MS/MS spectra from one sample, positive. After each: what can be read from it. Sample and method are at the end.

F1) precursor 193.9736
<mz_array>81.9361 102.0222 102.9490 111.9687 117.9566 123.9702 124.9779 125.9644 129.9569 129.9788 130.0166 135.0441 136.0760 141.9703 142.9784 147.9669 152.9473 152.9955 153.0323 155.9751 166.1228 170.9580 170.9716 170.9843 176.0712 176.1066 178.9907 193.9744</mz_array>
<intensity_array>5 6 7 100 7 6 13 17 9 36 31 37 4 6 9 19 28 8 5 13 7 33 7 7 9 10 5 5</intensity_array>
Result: Likely inorganic or metal-containing ion. (p = 0.80). Elutes at 789 s.

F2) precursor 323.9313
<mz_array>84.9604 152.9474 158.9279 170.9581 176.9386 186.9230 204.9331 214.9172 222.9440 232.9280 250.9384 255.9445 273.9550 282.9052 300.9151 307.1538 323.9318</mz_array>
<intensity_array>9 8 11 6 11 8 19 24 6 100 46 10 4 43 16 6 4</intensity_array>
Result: Likely inorganic or metal-containing ion. (p = 0.80). Elutes at 789 s.

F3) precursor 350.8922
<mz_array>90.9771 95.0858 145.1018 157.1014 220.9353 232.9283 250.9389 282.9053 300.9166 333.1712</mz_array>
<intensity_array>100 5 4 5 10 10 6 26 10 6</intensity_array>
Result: Likely inorganic or metal-containing ion. (p = 0.80). Elutes at 790 s.

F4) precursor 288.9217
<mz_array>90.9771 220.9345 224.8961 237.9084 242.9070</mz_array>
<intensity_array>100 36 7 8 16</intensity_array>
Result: Likely inorganic or metal-containing ion. This scan alone may not settle the call. (p = 0.78). Elutes at 790 s.

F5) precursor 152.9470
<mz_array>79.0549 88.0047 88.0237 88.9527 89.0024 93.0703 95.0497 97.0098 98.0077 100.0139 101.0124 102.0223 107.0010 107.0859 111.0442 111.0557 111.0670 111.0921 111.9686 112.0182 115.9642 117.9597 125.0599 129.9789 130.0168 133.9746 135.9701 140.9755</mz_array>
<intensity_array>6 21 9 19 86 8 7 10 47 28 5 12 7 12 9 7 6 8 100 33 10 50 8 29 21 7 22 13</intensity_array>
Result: Not annotated. Elutes at 790 s.

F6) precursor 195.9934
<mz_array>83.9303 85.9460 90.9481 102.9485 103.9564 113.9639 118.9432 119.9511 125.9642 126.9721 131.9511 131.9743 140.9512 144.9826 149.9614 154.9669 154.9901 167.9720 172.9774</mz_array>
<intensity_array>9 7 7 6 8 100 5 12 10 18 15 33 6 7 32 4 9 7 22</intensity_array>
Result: Likely inorganic or metal-containing ion. (p = 0.80). Elutes at 791 s.

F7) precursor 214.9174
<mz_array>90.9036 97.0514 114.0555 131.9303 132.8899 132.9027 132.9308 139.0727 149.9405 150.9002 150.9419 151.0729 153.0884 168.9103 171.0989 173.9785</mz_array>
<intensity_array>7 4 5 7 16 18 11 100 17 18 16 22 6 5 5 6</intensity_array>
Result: Likely inorganic or metal-containing ion. This scan alone may not settle the call. (p = 0.78). Elutes at 791 s.

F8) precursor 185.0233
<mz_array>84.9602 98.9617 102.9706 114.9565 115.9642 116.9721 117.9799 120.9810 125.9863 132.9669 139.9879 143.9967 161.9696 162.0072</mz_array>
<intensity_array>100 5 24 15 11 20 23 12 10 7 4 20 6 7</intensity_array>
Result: Likely inorganic or metal-containing ion. (p = 0.80). Elutes at 792 s.

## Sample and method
Source given for the study: environmental samples
Mass spectrometer: Q Exactive
Preparation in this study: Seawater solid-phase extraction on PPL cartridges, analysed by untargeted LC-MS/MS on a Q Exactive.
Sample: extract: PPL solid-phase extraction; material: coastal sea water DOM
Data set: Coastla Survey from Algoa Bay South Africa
